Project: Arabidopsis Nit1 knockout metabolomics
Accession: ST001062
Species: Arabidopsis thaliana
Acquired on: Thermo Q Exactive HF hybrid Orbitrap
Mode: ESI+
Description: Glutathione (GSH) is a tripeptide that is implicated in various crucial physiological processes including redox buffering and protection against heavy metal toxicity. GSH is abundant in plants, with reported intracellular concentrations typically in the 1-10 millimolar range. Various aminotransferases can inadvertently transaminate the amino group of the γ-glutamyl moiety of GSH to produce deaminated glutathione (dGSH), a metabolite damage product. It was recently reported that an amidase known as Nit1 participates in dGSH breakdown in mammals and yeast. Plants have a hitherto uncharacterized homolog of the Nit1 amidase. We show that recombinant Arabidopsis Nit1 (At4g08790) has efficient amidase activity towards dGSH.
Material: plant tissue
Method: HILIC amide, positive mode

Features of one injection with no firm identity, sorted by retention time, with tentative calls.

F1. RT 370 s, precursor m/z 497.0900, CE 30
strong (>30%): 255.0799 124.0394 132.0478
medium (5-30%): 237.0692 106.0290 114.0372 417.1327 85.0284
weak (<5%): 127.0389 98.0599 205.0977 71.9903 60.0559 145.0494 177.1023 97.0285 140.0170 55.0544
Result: Likely formula C17H24N2O11S2 ([M+H]+, ion C17H25N2O11S2+). (p = 0.80).
Peak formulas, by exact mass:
- 417.1327 = C17H25N2O8S+ (loss of SO3)
- 255.0799 = C11H15N2O3S+
- 237.0692 = C11H13N2O2S+
- 132.0478 = C5H10NOS+
- 124.0394 = C6H6NO2+
- 114.0372 = C5H8NS+
- 106.0290 = C6H4NO+
- 85.0284 = C4H5O2+
Possible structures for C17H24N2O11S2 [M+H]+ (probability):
- O=C(OCCCCC(=NOS(=O)(=O)O)SC1OC(CO)C(O)C(O)C1O)c1cccnc1 (in silico) (0.22)
- something else (0.78)

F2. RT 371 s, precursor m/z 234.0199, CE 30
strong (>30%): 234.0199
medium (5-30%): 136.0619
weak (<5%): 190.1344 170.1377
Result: Ion formula probably C6H13KNO4S+. This ion alone may not settle the call.

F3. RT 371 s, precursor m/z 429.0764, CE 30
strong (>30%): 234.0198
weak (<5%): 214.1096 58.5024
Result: Ion formula probably C12H26KN2O8S2+. This ion alone may not settle the call. (p = 0.78).
Peak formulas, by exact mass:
- 234.0198 = C6H13KNO4S+

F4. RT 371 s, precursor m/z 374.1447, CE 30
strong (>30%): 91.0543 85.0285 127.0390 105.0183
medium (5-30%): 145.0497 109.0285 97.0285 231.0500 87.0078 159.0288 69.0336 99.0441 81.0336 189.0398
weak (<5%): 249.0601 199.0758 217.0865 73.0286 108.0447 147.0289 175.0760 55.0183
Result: Tentatively O=C(O)CC(=O)OCC1OC(OCc2ccccc2)C(O)C(O)C1O or a related isomer (C16H20O9, [M+NH4]+). (p = 0.56).
Peak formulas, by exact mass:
- 249.0601 = C9H13O8+
- 231.0500 = C9H11O7+
- 189.0398 = C7H9O6+
- 159.0288 = C6H7O5+
- 145.0497 = C6H9O4+
- 127.0390 = C6H7O3+
- 109.0285 = C6H5O2+
- 105.0183 = C3H5O4+
- 99.0441 = C5H7O2+
- 97.0285 = C5H5O2+
- 91.0543 = C7H7+
- 87.0078 = C3H3O3+
- 85.0285 = C4H5O2+
- 81.0336 = C5H5O+
- 69.0336 = C4H5O+
Possible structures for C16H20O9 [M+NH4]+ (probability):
- O=C(O)CC(=O)OCC1OC(OCc2ccccc2)C(O)C(O)C1O (0.56)
- something else (0.44)

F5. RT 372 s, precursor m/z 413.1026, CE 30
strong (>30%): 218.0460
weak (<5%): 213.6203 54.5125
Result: Tentatively MES, O=S(=O)(O)CCN1CCOCC1 or a related isomer (C6H13NO4S, [2M+Na]+). This ion alone may not settle the call. (p = 0.66).
Peak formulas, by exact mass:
- 218.0460 = C6H13NNaO4S+

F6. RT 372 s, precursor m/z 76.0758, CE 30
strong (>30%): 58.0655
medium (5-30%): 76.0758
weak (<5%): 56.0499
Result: [M+H]+ of C3H9NO, probably N-Methylethanolamine, CNCCO. Likely class: Organonitrogen compounds. (p = 0.74).
Peak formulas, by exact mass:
- 76.0758 = C3H10NO+ precursor
- 58.0655 = C3H8N+ (loss of H2O)
Possible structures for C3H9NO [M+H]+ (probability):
- N-Methylethanolamine, CNCCO (0.74)
- Trimethylamine N-oxide, C[N+](C)(C)[O-] (0.04)
- something else (0.22)

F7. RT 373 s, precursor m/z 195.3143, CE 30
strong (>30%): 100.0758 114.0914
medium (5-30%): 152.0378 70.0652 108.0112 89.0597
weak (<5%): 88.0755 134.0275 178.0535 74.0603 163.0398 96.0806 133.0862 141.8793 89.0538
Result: No annotation.

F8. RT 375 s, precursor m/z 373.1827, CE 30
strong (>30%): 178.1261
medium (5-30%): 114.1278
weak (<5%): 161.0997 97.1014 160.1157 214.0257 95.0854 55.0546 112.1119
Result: By mass alone: 114.1278 C7H16N+. Candidate ion formulas, none certain: C17H30ClN4OS+, score 0.14.

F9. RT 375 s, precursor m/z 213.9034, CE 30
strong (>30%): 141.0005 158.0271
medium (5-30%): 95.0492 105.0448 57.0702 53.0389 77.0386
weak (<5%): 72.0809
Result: No annotation. The spectrum may be mixed.

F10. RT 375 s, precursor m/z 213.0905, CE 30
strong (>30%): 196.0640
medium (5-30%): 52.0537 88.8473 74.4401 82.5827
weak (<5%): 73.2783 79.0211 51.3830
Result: Composition C6H17N2O4S+; not identified further. (p = 1.00).
Peak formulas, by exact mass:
- 196.0640 = C6H14NO4S+ (loss of NH3)
- 79.0211 = C2H7OS+
Possible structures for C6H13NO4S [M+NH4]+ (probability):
- MES, O=S(=O)(O)CCN1CCOCC1 (0.30)
- something else (0.70)

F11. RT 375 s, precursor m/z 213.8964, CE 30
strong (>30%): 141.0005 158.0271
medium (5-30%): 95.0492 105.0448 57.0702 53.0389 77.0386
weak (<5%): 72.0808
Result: Not annotated.

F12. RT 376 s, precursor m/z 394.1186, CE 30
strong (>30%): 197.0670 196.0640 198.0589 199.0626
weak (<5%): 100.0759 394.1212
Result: No annotation.

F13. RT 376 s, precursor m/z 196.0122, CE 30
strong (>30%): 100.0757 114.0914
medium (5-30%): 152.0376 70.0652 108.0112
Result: No confident match or formula.

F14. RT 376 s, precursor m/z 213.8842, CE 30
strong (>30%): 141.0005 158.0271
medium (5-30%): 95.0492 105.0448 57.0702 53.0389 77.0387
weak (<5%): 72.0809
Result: No annotation. The spectrum may be mixed.

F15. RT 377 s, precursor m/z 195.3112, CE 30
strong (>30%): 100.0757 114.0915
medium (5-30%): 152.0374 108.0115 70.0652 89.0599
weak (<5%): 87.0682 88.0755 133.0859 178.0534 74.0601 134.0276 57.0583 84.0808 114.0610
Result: Not annotated.

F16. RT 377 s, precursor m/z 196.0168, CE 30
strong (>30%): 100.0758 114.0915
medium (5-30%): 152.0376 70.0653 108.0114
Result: No confident match or formula. The spectrum may be mixed.

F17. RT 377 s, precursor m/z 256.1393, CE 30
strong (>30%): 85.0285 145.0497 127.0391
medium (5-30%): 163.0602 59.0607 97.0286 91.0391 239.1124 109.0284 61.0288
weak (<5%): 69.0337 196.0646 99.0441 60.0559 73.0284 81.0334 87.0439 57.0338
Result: Tentatively 2-Hydroxypropyl beta-D-glucopyranoside, CC(O)COC1OC(CO)C(O)C(O)C1O or a related isomer (C9H18O7, [M+NH4]+). (p = 0.54).
Peak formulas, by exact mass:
- 239.1124 = C9H19O7+ (loss of NH3)
- 163.0602 = C6H11O5+ (loss of C3H11NO2)
- 145.0497 = C6H9O4+
- 127.0391 = C6H7O3+
- 109.0284 = C6H5O2+
- 99.0441 = C5H7O2+
- 97.0286 = C5H5O2+
- 91.0391 = C3H7O3+
- 85.0285 = C4H5O2+
- 69.0337 = C4H5O+
- 61.0288 = C2H5O2+
Possible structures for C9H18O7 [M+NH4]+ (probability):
- 2-Hydroxypropyl beta-D-glucopyranoside, CC(O)COC1OC(CO)C(O)C(O)C1O (0.24)
- something else (0.76)

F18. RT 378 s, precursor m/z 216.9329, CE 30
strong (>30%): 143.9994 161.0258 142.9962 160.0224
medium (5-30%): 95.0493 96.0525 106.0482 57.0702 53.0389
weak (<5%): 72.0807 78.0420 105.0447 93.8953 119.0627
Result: Unassigned.

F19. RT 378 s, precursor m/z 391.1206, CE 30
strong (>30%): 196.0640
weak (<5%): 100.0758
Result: Ion formula probably C12H27N2O8S2+. (p = 0.85).
Peak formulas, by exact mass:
- 196.0640 = C6H14NO4S+

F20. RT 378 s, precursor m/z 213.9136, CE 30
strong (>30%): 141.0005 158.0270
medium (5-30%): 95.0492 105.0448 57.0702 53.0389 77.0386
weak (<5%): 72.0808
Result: Unknown. The spectrum may be mixed.

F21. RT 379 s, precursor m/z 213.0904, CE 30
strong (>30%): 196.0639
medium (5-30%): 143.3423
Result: Composition C6H17N2O4S+; not identified further. This scan alone may not settle the call. (p = 0.98).
Peak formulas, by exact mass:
- 196.0639 = C6H14NO4S+ (loss of NH3)
Possible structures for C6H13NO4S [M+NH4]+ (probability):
- MES, O=S(=O)(O)CCN1CCOCC1 (0.30)
- something else (0.70)

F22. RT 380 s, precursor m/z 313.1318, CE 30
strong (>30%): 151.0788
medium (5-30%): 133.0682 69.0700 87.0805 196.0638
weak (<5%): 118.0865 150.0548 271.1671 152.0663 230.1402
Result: Likely formula C12H24O7S ([M+H]+, ion C12H25O7S+). (p = 0.76).
Peak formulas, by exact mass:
- 151.0788 = C6H15O2S+
- 133.0682 = C6H13OS+
- 87.0805 = C5H11O+
- 69.0700 = C5H9+
Possible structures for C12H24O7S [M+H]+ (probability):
- C[S+]([O-])CCCCCOC1OC(CO)C(O)C(O)C1O (in silico) (0.14)
- something else (0.86)
